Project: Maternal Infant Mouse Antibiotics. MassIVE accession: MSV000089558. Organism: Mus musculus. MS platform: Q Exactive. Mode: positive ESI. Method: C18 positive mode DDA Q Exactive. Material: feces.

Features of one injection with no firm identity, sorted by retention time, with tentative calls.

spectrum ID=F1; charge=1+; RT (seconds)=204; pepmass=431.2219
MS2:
69.0703:4% <C5H9+>
81.0701:5% <C6H9+>
95.0857:4% <C7H11+>
102.0552:6% <C4H8NO2+>
109.1014:5% <C8H13+>
118.0864:100% <C5H12NO2+>
119.0899:7%
120.0657:8% <C4H10NO3+>
126.0222:34% <C2H8NO3S+>
146.0271:5% <C5H8NO2S+>
151.0756:73% <C9H11O2+>
152.0790:8%
191.1069:13% <C12H15O2+>
264.1270:7% <C11H22NO4S+>
271.1696:6% <C18H23O2+>
276.1270:6% <C12H22NO4S+>
289.1801:8% <C18H25O3+>
414.1951:6% <C20H32NO6S+ loss of NH3>
ID: Ion C20H35N2O6S+, likely [M+NH4]+ of C20H31NO6S; structure open. Class: Benzopyrans.
Chance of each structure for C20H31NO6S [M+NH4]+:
  Cc1c(O)cc2c(c1C)OC(C)(CCCC(C)C(=O)NCCS(=O)(=O)O)CC2 (in silico) (15%)
  other (85%)

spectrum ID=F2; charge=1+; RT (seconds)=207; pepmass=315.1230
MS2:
105.0337:15% <C7H5O+ benzoyl>
149.0599:100% <C9H9O2+ (*CCOC(=O)c1ccccc1)>
150.0632:11%
ID: [M+H]+ of C18H18O5, probably Diethylene glycol dibenzoate, O=C(OCCOCCOC(=O)c1ccccc1)c1ccccc1.
Chance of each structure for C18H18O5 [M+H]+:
  Diethylene glycol dibenzoate, O=C(OCCOCCOC(=O)c1ccccc1)c1ccccc1 (84%)
  other (16%)

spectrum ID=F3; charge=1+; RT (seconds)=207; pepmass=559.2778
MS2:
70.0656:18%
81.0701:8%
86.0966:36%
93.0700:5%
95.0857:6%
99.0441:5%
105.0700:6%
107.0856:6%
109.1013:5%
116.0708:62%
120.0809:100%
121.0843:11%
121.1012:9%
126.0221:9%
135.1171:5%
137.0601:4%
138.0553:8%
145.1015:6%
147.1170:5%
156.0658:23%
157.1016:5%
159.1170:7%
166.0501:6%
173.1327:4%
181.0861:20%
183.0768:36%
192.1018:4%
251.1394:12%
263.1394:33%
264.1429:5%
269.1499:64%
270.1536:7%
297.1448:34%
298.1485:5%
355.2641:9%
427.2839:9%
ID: Fragments with one fitting formula: 159.1170 C12H15+, 156.0658 C7H10NO3+, 145.1015 C11H13+, 138.0553 C7H8NO2+, 120.0809 C8H10N+, 116.0708 C5H10NO2+, 109.1013 C8H13+, 107.0856 C8H11+, 105.0700 C8H9+, 95.0857 C7H11+, 93.0700 C7H9+, 86.0966 C5H12N+, 81.0701 C6H9+, 70.0656 C4H8N+. Commonly read as 120.0809 (phenylalanine immonium), 86.0966 (leucine or isoleucine immonium), 70.0656 (proline immonium), though other structures fit.

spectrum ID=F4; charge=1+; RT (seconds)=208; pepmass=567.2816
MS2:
70.0655:4% <C4H8N+>
116.0707:8% <C5H10NO2+>
120.0809:14% <C8H10N+>
192.0657:10% <C10H10NO3+>
259.1081:8% <C14H15N2O3+>
260.1115:7%
261.1237:100% <C14H17N2O3+>
262.1272:16%
ID: Ion formula probably C30H39N4O7+.

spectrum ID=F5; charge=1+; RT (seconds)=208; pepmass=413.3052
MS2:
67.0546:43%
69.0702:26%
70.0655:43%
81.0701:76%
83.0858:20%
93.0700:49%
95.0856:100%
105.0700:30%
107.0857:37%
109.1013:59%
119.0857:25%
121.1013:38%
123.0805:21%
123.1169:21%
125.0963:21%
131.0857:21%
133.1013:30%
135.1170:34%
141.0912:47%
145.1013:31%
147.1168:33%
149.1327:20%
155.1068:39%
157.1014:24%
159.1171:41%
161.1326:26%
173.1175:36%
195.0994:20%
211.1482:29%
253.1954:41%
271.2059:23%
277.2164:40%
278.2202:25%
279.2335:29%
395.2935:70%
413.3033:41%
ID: Fragments with one fitting formula: 173.1175 C9H17O3+, 161.1326 C12H17+, 159.1171 C12H15+, 157.1014 C12H13+, 155.1068 C9H15O2+, 149.1327 C11H17+, 147.1168 C11H15+, 145.1013 C11H13+, 141.0912 C8H13O2+, 135.1170 C10H15+, 133.1013 C10H13+, 131.0857 C10H11+, 125.0963 C8H13O+, 123.1169 C9H15+, 123.0805 C8H11O+, 119.0857 C9H11+, 109.1013 C8H13+, 107.0857 C8H11+, 105.0700 C8H9+, 95.0856 C7H11+, 93.0700 C7H9+, 83.0858 C6H11+, 81.0701 C6H9+, 70.0655 C4H8N+, 69.0702 C5H9+, 67.0546 C5H7+. Commonly read as 70.0655 (proline immonium), though other structures fit.

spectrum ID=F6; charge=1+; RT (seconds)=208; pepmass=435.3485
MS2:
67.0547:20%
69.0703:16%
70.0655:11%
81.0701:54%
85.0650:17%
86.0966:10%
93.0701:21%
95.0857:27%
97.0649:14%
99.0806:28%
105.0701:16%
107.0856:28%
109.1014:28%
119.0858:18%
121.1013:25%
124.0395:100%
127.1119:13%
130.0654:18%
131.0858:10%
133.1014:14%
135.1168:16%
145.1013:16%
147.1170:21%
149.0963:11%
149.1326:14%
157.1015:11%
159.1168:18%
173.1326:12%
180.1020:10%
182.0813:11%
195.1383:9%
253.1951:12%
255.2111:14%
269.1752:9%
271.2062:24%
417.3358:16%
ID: Fragments with one fitting formula: 173.1326 C13H17+, 159.1168 C12H15+, 157.1015 C12H13+, 149.1326 C11H17+, 149.0963 C10H13O+, 147.1170 C11H15+, 145.1013 C11H13+, 135.1168 C10H15+, 133.1014 C10H13+, 131.0858 C10H11+, 130.0654 C9H8N+, 127.1119 C8H15O+, 124.0395 C6H6NO2+, 119.0858 C9H11+, 109.1014 C8H13+, 107.0856 C8H11+, 105.0701 C8H9+, 99.0806 C6H11O+, 97.0649 C6H9O+, 95.0857 C7H11+, 93.0701 C7H9+, 86.0966 C5H12N+, 85.0650 C5H9O+, 81.0701 C6H9+, 70.0655 C4H8N+, 69.0703 C5H9+, 67.0547 C5H7+. Commonly read as 130.0654 (indole methylene), though other structures fit.

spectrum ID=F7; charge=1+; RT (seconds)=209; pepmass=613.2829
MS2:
81.0702:6% <C6H9+>
126.0221:47% <C2H8NO3S+>
145.0285:7% <C9H5O2+>
147.0442:86% <C9H7O2+>
159.1171:7% <C12H15+>
177.0548:41% <C10H9O3+>
180.1021:23% <C10H14NO2+>
181.1055:12% <C11H17S+>
199.1485:5% <C15H19+>
204.1022:100% <C12H14NO2+>
205.1057:6%
206.1177:8% <C12H16NO2+>
208.0639:12% <C7H14NO4S+>
209.1327:15%
213.1236:5% <C10H17N2O3+>
213.1641:7% <C16H21+>
227.1434:13% <C16H19O+>
227.1801:6% <C17H23+>
248.1283:8% <C14H18NO3+>
275.1757:27% <C16H23N2O2+>
292.2021:10%
301.1550:6% <C17H21N2O3+>
303.1711:8% <C17H23N2O3+>
304.1738:8% <C18H26NOS+>
319.2426:19%
320.2456:6%
322.2129:11%
337.2530:36%
338.2563:8%
438.2382:6%
450.2397:22%
462.2677:37%
463.2708:14%
468.2499:36%
480.2786:13%
498.2893:5%
ID: Ion C26H49N2O10S2+, likely [M+NH4]+ of C26H45NO10S2; structure open. Class: Steroids and steroid derivatives. A better scan would help confirm this.
Chance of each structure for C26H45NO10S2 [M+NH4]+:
  CC(CCC(=O)NCCS(=O)(=O)O)C1CCC2C3C(OS(=O)(=O)O)C(O)C4CC(O)CCC4(C)C3CCC12C (11%)
  other (89%)

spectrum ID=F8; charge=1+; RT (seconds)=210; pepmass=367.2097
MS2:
67.0546:2% <C5H7+>
69.0703:2% <C5H9+>
72.0812:4%
81.0702:5% <C6H9+>
85.0650:2% <C5H9O+>
93.0700:3% <C7H9+>
95.0857:4% <C7H11+>
103.0543:2% <C8H7+>
105.0701:2% <C8H9+>
107.0493:2% <C7H7O+>
107.0857:3% <C8H11+>
109.1014:5% <C8H13+>
115.0868:2%
119.0858:3% <C9H11+>
121.1013:3%
123.0807:1% <C8H11O+>
123.1169:2% <C9H15+>
126.0221:4%
131.0494:26% <C9H7O+>
132.0527:3%
133.1014:3% <C10H13+>
135.1171:2% <C10H15+>
145.1014:2% <C11H13+>
147.1170:3% <C11H15+>
159.1172:1% <C12H15+>
202.1229:5%
219.1496:5%
220.1335:3%
237.1599:3%
263.0820:2%
264.0854:2%
277.2170:2%
297.2221:2%
332.2221:2%
350.2337:1%
367.2097:100% <precursor>
ID: Ion formula probably C18H32NaO6+.

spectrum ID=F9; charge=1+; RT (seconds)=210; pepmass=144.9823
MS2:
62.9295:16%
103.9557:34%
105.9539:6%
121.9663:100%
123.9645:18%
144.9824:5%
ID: Likely inorganic or metal-containing ion.

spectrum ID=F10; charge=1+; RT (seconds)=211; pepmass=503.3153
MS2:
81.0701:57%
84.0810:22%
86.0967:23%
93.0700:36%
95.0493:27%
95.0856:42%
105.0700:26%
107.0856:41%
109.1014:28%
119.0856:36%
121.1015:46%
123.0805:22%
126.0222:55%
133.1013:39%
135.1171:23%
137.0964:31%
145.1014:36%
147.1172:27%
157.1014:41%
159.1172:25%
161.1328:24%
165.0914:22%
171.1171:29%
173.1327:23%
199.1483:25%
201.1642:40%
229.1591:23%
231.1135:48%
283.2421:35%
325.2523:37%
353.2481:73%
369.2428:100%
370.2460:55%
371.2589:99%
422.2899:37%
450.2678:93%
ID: Fragments with one fitting formula: 173.1327 C13H17+, 171.1171 C13H15+, 165.0914 C10H13O2+, 161.1328 C12H17+, 159.1172 C12H15+, 157.1014 C12H13+, 147.1172 C11H15+, 145.1014 C11H13+, 137.0964 C9H13O+, 135.1171 C10H15+, 133.1013 C10H13+, 123.0805 C8H11O+, 119.0856 C9H11+, 109.1014 C8H13+, 107.0856 C8H11+, 105.0700 C8H9+, 95.0856 C7H11+, 95.0493 C6H7O+, 93.0700 C7H9+, 86.0967 C5H12N+, 84.0810 C5H10N+, 81.0701 C6H9+. Commonly read as 86.0967 (leucine or isoleucine immonium), 84.0810 (lysine or pipecolate immonium), though other structures fit. Formula candidates: C25H47N2O6S+ 0.42.

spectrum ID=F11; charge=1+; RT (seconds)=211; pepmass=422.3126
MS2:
67.0546:18% <C5H7+>
69.0703:7% <C5H9+>
81.0701:17% <C6H9+>
83.0857:6% <C6H11+>
93.0700:12% <C7H9+>
95.0856:12% <C7H11+>
105.0701:6% <C8H9+>
107.0857:14% <C8H11+>
109.1014:37% <C8H13+>
119.0857:11% <C9H11+>
121.1013:10%
125.0963:8% <C8H13O+>
126.0221:22%
133.1013:9% <C10H13+>
135.1169:6% <C10H15+>
145.1013:7% <C11H13+>
147.1171:7% <C11H15+>
149.1328:10% <C11H17+>
155.1069:17% <C9H15O2+>
159.1172:11% <C12H15+>
161.1328:7% <C12H17+>
173.1174:24% <C9H17O3+>
177.1276:7% <C12H17O+>
227.1280:6% <C12H19O4+>
229.1438:100% <C12H21O4+>
230.1472:12%
269.1750:22%
277.2167:10% <C18H29O2+>
351.2536:11% <C21H35O4+ loss of H9NO3>
353.2479:14%
369.2427:9%
369.2645:7% <C21H37O5+ loss of 2 H2O + NH3>
371.2583:18%
387.2542:6%
389.2698:8%
405.2637:7%
ID: Tentatively the lipid MG 18:1;O3 (C21H40O7, [M+NH4]+).

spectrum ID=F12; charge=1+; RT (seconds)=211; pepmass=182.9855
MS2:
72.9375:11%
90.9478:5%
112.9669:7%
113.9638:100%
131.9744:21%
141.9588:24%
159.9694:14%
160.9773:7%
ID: Likely inorganic or metal-containing ion.

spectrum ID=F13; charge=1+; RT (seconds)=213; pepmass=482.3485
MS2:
81.0701:37% <C6H9+>
93.0701:23% <C7H9+>
95.0856:50% <C7H11+>
104.1071:28%
107.0857:25% <C8H11+>
109.1014:18% <C8H13+>
111.0806:20% <C7H11O+>
119.0857:16% <C9H11+>
121.1013:19%
131.0856:18% <C10H11+>
133.1014:19% <C10H13+>
135.1169:15% <C10H15+>
139.0755:20% <C8H11O2+>
141.0912:15% <C8H13O2+>
145.1013:23% <C11H13+>
147.1170:28% <C11H15+>
157.1014:19% <C12H13+>
159.1171:29% <C12H15+>
161.1327:21% <C12H17+>
171.1169:16% <C13H15+>
173.1326:17% <C13H17+>
180.1019:23% <C10H14NO2+>
185.1326:15% <C14H17+>
199.1481:22% <C15H19+>
211.1483:22% <C16H19+>
251.1796:18% <C19H23+>
253.1955:48% <C19H25+>
255.2113:22% <C19H27+>
271.2057:21%
331.1649:19%
359.1607:62%
393.2792:100% <C27H37O2+ loss of H11NO4>
394.2826:33%
411.2899:48% <C27H39O3+ loss of H9NO3>
412.2924:16%
429.3009:15% <C27H41O4+ loss of 2 H2O + NH3>
ID: Ion formula probably C27H48NO6+.

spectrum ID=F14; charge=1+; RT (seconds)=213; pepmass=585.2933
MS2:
70.0655:21% <C4H8N+>
86.0966:15% <C5H12N+>
116.0708:100% <C5H10NO2+>
117.0740:5%
120.0809:86% <C8H10N+>
121.0842:7%
154.0864:12% <C8H12NO2+>
182.0814:38% <C9H12NO3+>
184.0969:6% <C9H14NO3+>
210.0763:11% <C10H12NO4+>
263.1393:29% <C14H19N2O3+>
264.1431:4%
267.1707:5% <C14H23N2O3+>
295.1656:80% <C15H23N2O4+>
296.1691:14%
323.1605:55% <C16H23N2O5+>
324.1642:11%
442.2347:5% <C24H32N3O5+>
ID: Ion C30H41N4O8+, likely [M+H]+ of C30H40N4O8; structure open. Class: Carboxylic acids and derivatives.

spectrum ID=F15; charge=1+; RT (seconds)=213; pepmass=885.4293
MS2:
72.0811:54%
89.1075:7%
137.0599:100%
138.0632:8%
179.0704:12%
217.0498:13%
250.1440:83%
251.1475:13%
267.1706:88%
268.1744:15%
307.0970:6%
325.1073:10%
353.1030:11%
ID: Fragments with one fitting formula: 137.0599 C8H9O2+, 89.1075 C4H13N2+, 72.0811 C4H10N+.

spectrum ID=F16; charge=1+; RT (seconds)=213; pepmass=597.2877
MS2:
67.0547:4% <C5H7+>
81.0702:11% <C6H9+>
85.0650:8% <C5H9O+>
86.0967:4% <C5H12N+>
93.0699:6% <C7H9+>
95.0857:10% <C7H11+>
107.0856:7% <C8H11+>
109.1011:5% <C8H13+>
116.0707:4% <C5H10NO2+>
119.0858:6% <C9H11+>
121.1014:9%
126.0221:100% <C2H8NO3S+>
133.1014:7% <C10H13+>
135.1169:9% <C10H15+>
145.1014:5% <C11H13+>
147.1171:9% <C11H15+>
149.1328:13% <C11H17+>
159.1171:7% <C12H15+>
161.1327:14% <C12H17+>
175.1483:8% <C13H19+>
177.1275:5% <C12H17O+>
180.1021:19% <C10H14NO2+>
185.1325:4% <C14H17+>
189.1640:5% <C14H21+>
201.1640:13% <C15H21+>
208.0641:20% <C7H14NO4S+>
215.1798:8% <C16H23+>
303.1711:4% <C17H23N2O3+>
321.2581:6%
339.2687:10% <C24H35O+>
464.2835:29%
465.2862:11%
ID: Likely Taurochenodeoxycholic acid 3-sulfate, CC(CCC(=O)NCCS(=O)(=O)O)C1CCC2C3C(O)CC4CC(OS(=O)(=O)O)CCC4(C)C3CCC12C or a close isomer (C26H45NO9S2, [M+NH4]+). Class: Steroids and steroid derivatives.
Chance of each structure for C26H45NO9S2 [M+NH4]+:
  Taurochenodeoxycholic acid 3-sulfate, CC(CCC(=O)NCCS(=O)(=O)O)C1CCC2C3C(O)CC4CC(OS(=O)(=O)O)CCC4(C)C3CCC12C (37%)
  Taurochenodeoxycholic acid 7-sulfate, CC(CCC(=O)NCCS(=O)(=O)O)C1CCC2C3C(OS(=O)(=O)O)CC4CC(O)CCC4(C)C3CCC12C (12%)
  taurodeoxycholic acid 3-sulfate, CC(CCC(=O)NCCS(=O)(=O)O)C1CCC2C3CCC4CC(OS(=O)(=O)O)CCC4(C)C3CC(O)C12C (9%)
  other (42%)
